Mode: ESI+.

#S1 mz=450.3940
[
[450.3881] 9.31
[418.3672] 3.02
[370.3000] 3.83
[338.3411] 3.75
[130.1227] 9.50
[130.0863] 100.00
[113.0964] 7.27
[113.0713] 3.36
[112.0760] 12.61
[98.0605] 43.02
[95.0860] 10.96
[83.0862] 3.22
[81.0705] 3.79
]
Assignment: Ion C28H52NO3+, likely [M+H]+ of C28H51NO3; structure open. RT = 817 s.
Annotated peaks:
95.0860 = C7H11+
98.0605 = C5H8NO+
112.0760 = C6H10NO+
113.0964 = C7H13O+
130.0863 = C6H12NO2+
130.1227 = C7H16NO+

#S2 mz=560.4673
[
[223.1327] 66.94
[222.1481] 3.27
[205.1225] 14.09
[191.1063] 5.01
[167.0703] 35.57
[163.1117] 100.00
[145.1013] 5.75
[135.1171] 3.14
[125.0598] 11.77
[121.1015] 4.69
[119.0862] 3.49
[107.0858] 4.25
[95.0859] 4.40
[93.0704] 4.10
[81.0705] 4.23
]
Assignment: Low-mass fragments fit 163.1117 C11H15O+, 145.1013 C11H13+, 125.0598 C7H9O2+. RT = 805 s

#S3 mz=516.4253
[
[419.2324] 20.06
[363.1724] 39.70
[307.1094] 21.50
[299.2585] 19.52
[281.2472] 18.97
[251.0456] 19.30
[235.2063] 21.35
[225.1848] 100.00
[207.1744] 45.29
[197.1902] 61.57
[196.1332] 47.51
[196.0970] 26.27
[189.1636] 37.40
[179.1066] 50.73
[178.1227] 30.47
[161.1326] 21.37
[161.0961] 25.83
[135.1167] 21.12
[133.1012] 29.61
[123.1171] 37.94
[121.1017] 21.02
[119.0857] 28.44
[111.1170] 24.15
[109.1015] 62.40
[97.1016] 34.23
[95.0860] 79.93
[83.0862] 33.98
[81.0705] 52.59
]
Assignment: The ion is C29H58NO6+. A better scan would help confirm this. RT = 814 s.
Annotated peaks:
81.0705 = C6H9+
83.0862 = C6H11+
95.0860 = C7H11+
97.1016 = C7H13+
109.1015 = C8H13+
111.1170 = C8H15+
119.0857 = C9H11+
121.1017 = C9H13+
123.1171 = C9H15+
133.1012 = C10H13+
135.1167 = C10H15+
161.0961 = C11H13O+
161.1326 = C12H17+
178.1227 = C11H16NO+
179.1066 = C11H15O2+
189.1636 = C14H21+
196.0970 = C10H14NO3+
196.1332 = C11H18NO2+
197.1902 = C13H25O+
207.1744 = C14H23O+
225.1848 = C14H25O2+
235.2063 = C16H27O+
281.2472 = C18H33O2+
299.2585 = C18H35O3+

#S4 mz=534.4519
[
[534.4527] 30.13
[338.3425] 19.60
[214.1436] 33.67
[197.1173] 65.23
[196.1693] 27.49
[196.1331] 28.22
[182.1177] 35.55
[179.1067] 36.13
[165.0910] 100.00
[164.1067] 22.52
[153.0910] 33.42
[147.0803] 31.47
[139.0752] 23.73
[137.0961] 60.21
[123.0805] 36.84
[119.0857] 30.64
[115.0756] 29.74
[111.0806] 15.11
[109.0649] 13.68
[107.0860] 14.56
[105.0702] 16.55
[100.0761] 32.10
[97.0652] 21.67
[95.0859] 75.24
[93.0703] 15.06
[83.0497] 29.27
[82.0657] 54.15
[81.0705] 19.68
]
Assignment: Tentative composition C33H60NO4+. RT = 822 s.
Annotated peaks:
81.0705 = C6H9+
82.0657 = C5H8N+
83.0497 = C5H7O+
93.0703 = C7H9+
95.0859 = C7H11+
97.0652 = C6H9O+
100.0761 = C5H10NO+
105.0702 = C8H9+
107.0860 = C8H11+
109.0649 = C7H9O+
111.0806 = C7H11O+
115.0756 = C6H11O2+
119.0857 = C9H11+
123.0805 = C8H11O+
137.0961 = C9H13O+
139.0752 = C8H11O2+
147.0803 = C10H11O+
153.0910 = C9H13O2+
164.1067 = C10H14NO+
165.0910 = C10H13O2+
179.1067 = C11H15O2+
182.1177 = C10H16NO2+
196.1331 = C11H18NO2+
196.1693 = C12H22NO+
197.1173 = C11H17O3+
214.1436 = C11H20NO3+
338.3425 = C22H44NO+
534.4527 = C33H60NO4+ (precursor)

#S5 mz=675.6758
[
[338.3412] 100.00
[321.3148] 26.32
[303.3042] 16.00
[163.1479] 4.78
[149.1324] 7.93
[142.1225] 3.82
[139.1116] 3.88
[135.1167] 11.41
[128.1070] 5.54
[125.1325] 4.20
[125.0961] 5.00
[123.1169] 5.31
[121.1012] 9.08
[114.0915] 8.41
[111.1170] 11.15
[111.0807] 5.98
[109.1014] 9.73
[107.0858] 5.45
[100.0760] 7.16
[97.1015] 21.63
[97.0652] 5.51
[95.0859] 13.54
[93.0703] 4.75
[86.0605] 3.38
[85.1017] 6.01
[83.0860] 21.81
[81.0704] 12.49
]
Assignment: The ion is C44H87N2O2+. RT = 801 s

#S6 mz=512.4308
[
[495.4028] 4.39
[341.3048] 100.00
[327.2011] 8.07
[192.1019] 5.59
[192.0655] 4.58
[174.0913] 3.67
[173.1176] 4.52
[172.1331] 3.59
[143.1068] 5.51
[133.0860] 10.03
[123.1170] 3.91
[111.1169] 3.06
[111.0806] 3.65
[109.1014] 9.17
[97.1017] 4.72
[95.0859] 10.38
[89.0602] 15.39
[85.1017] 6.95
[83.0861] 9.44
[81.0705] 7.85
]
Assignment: Low-mass fragments fit 143.1068 C8H15O2+, 133.0860 C6H13O3+, 109.1014 C8H13+, 95.0859 C7H11+, 89.0602 C4H9O2+, 85.1017 C6H13+, 83.0861 C6H11+, 81.0705 C6H9+. RT = 808 s

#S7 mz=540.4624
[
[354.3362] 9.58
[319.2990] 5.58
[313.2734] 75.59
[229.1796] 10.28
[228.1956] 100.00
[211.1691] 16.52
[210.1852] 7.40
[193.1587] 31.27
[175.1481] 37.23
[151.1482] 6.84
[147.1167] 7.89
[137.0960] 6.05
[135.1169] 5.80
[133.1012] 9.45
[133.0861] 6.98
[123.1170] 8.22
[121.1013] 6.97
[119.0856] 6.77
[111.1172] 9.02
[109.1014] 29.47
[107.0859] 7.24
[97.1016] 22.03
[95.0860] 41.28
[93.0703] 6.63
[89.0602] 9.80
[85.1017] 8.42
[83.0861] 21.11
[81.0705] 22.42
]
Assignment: Tentative composition C32H62NO5+. RT = 818 s.
Annotated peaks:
81.0705 = C6H9+
83.0861 = C6H11+
85.1017 = C6H13+
93.0703 = C7H9+
95.0860 = C7H11+
97.1016 = C7H13+
107.0859 = C8H11+
109.1014 = C8H13+
111.1172 = C8H15+
119.0856 = C9H11+
121.1013 = C9H13+
123.1170 = C9H15+
133.1012 = C10H13+
135.1169 = C10H15+
137.0960 = C9H13O+
147.1167 = C11H15+
151.1482 = C11H19+
175.1481 = C13H19+
193.1587 = C13H21O+
210.1852 = C13H24NO+
211.1691 = C13H23O2+
228.1956 = C13H26NO2+
229.1796 = C13H25O3+

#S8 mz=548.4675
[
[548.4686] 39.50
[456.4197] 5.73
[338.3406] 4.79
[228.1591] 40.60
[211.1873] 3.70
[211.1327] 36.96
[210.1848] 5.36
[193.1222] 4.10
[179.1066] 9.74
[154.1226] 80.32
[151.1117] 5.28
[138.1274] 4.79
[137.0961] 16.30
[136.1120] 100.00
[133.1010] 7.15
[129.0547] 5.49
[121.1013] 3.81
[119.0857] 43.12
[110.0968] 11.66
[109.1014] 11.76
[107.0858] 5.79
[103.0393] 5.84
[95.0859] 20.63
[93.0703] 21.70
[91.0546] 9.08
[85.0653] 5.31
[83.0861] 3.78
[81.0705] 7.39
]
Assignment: Tentative composition C34H62NO4+. RT = 820 s.
Annotated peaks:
81.0705 = C6H9+
85.0653 = C5H9O+
91.0546 = C7H7+
93.0703 = C7H9+
95.0859 = C7H11+
103.0393 = C4H7O3+
107.0858 = C8H11+
109.1014 = C8H13+
110.0968 = C7H12N+
119.0857 = C9H11+
129.0547 = C6H9O3+
133.1010 = C10H13+
136.1120 = C9H14N+
137.0961 = C9H13O+
138.1274 = C9H16N+
151.1117 = C10H15O+
154.1226 = C9H16NO+
179.1066 = C11H15O2+
193.1222 = C12H17O2+
210.1848 = C13H24NO+
211.1327 = C12H19O3+
228.1591 = C12H22NO3+
456.4197 = C31H54NO+
548.4686 = C34H62NO4+ (precursor)

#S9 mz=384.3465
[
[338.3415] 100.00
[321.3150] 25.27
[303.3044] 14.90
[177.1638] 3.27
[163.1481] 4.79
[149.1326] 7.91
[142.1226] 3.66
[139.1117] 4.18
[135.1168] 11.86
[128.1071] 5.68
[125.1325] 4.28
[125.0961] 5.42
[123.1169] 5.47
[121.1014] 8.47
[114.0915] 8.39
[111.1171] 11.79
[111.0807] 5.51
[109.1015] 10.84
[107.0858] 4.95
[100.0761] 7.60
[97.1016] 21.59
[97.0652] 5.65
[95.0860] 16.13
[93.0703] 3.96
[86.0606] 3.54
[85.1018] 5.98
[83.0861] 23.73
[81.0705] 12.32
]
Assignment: The ion is C23H46NO3+. RT = 806 s.
Annotated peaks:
81.0705 = C6H9+
83.0861 = C6H11+
85.1018 = C6H13+
95.0860 = C7H11+
97.0652 = C6H9O+
97.1016 = C7H13+
100.0761 = C5H10NO+
107.0858 = C8H11+
109.1015 = C8H13+
111.0807 = C7H11O+
111.1171 = C8H15+
114.0915 = C6H12NO+
121.1014 = C9H13+
123.1169 = C9H15+
125.0961 = C8H13O+
125.1325 = C9H17+
128.1071 = C7H14NO+
135.1168 = C10H15+
139.1117 = C9H15O+
149.1326 = C11H17+
163.1481 = C12H19+
303.3044 = C22H39+
321.3150 = C22H41O+

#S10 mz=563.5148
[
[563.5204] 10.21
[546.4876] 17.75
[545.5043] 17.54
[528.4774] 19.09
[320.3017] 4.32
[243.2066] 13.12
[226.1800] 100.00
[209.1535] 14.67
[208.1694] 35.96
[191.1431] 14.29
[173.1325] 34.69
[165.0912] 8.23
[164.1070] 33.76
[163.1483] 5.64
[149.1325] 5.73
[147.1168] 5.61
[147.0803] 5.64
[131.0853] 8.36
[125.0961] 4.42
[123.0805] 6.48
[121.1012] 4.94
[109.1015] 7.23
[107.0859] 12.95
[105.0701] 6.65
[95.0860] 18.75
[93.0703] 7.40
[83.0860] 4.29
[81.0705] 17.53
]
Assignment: Low-mass fragments fit 173.1325 C13H17+, 164.1070 C10H14NO+, 163.1483 C12H19+, 149.1325 C11H17+, 147.1168 C11H15+, 123.0805 C8H11O+, 109.1015 C8H13+, 107.0859 C8H11+, 105.0701 C8H9+, 95.0860 C7H11+, 93.0703 C7H9+, 81.0705 C6H9+. RT = 821 s

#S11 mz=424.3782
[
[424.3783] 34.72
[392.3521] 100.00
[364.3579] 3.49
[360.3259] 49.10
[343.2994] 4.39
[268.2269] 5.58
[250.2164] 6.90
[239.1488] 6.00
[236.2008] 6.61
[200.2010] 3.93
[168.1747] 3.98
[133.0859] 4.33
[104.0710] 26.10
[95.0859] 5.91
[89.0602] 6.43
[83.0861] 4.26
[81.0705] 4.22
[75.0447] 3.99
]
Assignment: Ion C26H50NO3+, likely [M+H]+ of C26H49NO3; structure open. RT = 815 s.
Annotated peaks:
81.0705 = C6H9+
83.0861 = C6H11+
95.0859 = C7H11+
104.0710 = C4H10NO2+
236.2008 = C15H26NO+
250.2164 = C16H28NO+
268.2269 = C16H30NO2+
343.2994 = C24H39O+
360.3259 = C24H42NO+
392.3521 = C25H46NO2+
424.3783 = C26H50NO3+ (precursor)

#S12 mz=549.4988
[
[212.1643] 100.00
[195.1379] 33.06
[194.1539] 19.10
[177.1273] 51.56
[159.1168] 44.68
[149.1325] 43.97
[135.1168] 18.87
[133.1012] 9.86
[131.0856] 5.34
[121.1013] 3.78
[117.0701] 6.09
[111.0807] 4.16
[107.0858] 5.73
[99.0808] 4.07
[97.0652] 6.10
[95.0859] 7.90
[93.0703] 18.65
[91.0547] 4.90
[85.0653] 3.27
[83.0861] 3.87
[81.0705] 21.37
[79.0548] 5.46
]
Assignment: Low-mass fragments fit 159.1168 C12H15+, 149.1325 C11H17+, 135.1168 C10H15+, 133.1012 C10H13+, 131.0856 C10H11+, 117.0701 C9H9+, 107.0858 C8H11+, 97.0652 C6H9O+, 95.0859 C7H11+, 93.0703 C7H9+, 81.0705 C6H9+, 79.0548 C6H7+. RT = 805 s

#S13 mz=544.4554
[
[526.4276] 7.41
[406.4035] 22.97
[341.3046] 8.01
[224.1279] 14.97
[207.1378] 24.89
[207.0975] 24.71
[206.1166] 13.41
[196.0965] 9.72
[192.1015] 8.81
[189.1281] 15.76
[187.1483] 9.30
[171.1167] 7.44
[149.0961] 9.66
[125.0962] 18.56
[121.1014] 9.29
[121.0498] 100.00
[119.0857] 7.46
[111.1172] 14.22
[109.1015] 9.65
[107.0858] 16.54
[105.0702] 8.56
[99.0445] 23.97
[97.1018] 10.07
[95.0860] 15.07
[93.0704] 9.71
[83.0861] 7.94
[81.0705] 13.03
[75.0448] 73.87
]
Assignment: Low-mass fragments fit 149.0961 C10H13O+, 125.0962 C8H13O+, 121.1014 C9H13+, 121.0498 C4H9O4+, 119.0857 C9H11+, 111.1172 C8H15+, 109.1015 C8H13+, 107.0858 C8H11+, 105.0702 C8H9+, 99.0445 C5H7O2+, 97.1018 C7H13+, 95.0860 C7H11+, 93.0704 C7H9+, 83.0861 C6H11+, 81.0705 C6H9+. RT = 809 s

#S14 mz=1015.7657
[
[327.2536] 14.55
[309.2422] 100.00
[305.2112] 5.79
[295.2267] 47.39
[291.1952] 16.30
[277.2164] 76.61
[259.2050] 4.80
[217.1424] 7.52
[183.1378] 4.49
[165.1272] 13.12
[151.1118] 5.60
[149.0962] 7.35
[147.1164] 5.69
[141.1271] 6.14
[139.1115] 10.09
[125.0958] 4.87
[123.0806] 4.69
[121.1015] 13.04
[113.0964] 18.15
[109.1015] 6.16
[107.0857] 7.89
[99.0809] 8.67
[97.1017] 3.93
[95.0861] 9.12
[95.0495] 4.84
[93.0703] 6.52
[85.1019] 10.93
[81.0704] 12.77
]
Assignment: Low-mass fragments fit 151.1118 C10H15O+, 149.0962 C10H13O+, 121.1015 C9H13+, 113.0964 C7H13O+, 109.1015 C8H13+, 107.0857 C8H11+, 99.0809 C6H11O+, 95.0861 C7H11+, 93.0703 C7H9+, 81.0704 C6H9+. RT = 816 s

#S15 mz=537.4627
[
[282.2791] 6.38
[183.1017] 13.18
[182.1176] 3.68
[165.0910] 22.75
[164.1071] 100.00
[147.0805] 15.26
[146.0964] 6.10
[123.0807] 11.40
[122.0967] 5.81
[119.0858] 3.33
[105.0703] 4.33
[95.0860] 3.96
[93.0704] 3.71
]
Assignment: Formula candidates: C32H61N2O4+ (score 0.90, explains 95%). Under C32H61N2O4+: peaks explained: 282.2791 C18H36NO+, 183.1017 C10H15O3+, 165.0910 C10H13O2+, 164.1071 C10H14NO+, 147.0805 C10H11O+, 146.0964 C10H12N+, 123.0807 C8H11O+, 122.0967 C8H12N+, 105.0703 C8H9+. RT = 816 s

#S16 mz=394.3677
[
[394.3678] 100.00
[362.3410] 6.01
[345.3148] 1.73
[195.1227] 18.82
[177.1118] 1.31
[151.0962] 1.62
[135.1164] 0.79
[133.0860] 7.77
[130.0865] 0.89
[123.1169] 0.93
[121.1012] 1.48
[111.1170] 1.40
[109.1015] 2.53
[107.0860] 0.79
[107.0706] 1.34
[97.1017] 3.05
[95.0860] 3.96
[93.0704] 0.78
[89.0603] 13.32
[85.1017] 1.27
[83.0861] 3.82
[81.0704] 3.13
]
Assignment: Low-mass fragments fit 133.0860 C6H13O3+, 121.1012 C9H13+, 111.1170 C8H15+, 109.1015 C8H13+, 107.0706 C4H11O3+, 97.1017 C7H13+, 95.0860 C7H11+, 89.0603 C4H9O2+, 85.1017 C6H13+, 83.0861 C6H11+, 81.0704 C6H9+. RT = 814 s

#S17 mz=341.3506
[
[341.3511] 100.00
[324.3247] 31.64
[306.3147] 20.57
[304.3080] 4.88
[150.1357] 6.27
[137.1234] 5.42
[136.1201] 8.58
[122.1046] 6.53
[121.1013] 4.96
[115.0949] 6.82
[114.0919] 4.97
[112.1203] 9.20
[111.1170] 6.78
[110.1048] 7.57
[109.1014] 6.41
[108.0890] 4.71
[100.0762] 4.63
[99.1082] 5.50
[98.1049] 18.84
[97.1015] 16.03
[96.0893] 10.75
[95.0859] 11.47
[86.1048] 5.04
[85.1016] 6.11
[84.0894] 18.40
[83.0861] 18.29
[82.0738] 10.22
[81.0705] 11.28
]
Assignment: Precursor loses NH3 to 324.3247, H2O + NH3 to 306.3147. Low-mass fragments fit 121.1013 C9H13+, 114.0919 C6H12NO+, 111.1170 C8H15+, 109.1014 C8H13+, 100.0762 C5H10NO+, 97.1015 C7H13+, 95.0859 C7H11+, 85.1016 C6H13+, 83.0861 C6H11+, 81.0705 C6H9+. RT = 800 s

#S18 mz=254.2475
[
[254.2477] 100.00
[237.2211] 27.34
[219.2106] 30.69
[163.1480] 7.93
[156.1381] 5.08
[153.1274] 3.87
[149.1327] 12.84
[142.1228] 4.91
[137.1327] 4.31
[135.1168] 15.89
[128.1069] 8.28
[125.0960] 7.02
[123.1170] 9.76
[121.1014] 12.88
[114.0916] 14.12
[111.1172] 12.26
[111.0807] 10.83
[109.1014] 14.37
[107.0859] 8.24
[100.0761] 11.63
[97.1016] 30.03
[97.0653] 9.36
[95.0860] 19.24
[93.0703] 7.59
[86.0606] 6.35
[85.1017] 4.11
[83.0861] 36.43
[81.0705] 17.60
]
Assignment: Ion C16H32NO+, likely [M+H]+ of C16H31NO; structure open. RT = 802 s.
Annotated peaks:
81.0705 = C6H9+
83.0861 = C6H11+
85.1017 = C6H13+
86.0606 = C4H8NO+
93.0703 = C7H9+
95.0860 = C7H11+
97.0653 = C6H9O+
97.1016 = C7H13+
100.0761 = C5H10NO+
107.0859 = C8H11+
109.1014 = C8H13+
111.0807 = C7H11O+
111.1172 = C8H15+
114.0916 = C6H12NO+
121.1014 = C9H13+
123.1170 = C9H15+
125.0960 = C8H13O+
128.1069 = C7H14NO+
135.1168 = C10H15+
137.1327 = C10H17+
142.1228 = C8H16NO+
153.1274 = C10H17O+
156.1381 = C9H18NO+
219.2106 = C16H27+
237.2211 = C16H29O+
254.2477 = C16H32NO+ (precursor)

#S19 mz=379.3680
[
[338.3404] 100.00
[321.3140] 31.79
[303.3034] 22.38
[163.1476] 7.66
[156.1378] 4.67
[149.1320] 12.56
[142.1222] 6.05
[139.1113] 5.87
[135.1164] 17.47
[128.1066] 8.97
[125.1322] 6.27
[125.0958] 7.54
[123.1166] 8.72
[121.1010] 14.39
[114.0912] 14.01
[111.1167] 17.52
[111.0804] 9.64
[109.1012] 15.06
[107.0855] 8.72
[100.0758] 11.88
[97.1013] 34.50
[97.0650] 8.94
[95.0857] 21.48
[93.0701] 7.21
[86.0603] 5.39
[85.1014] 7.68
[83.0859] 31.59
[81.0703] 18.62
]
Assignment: The ion is C24H47N2O+. Another ion of the same compound would help confirm this. RT = 801 s.
Annotated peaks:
81.0703 = C6H9+
83.0859 = C6H11+
85.1014 = C6H13+
86.0603 = C4H8NO+
93.0701 = C7H9+
95.0857 = C7H11+
97.0650 = C6H9O+
97.1013 = C7H13+
100.0758 = C5H10NO+
107.0855 = C8H11+
109.1012 = C8H13+
111.0804 = C7H11O+
111.1167 = C8H15+
114.0912 = C6H12NO+
121.1010 = C9H13+
123.1166 = C9H15+
125.0958 = C8H13O+
125.1322 = C9H17+
128.1066 = C7H14NO+
135.1164 = C10H15+
139.1113 = C9H15O+
142.1222 = C8H16NO+
149.1320 = C11H17+
156.1378 = C9H18NO+
163.1476 = C12H19+

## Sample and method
Species named by the depositors: Microbiota
Instrument: Q Exactive
Method: Q Exactive
Material: coral reef dissolved organic matter
Title: 190325 TX CU18 MCSMAC MeOH H20 FA
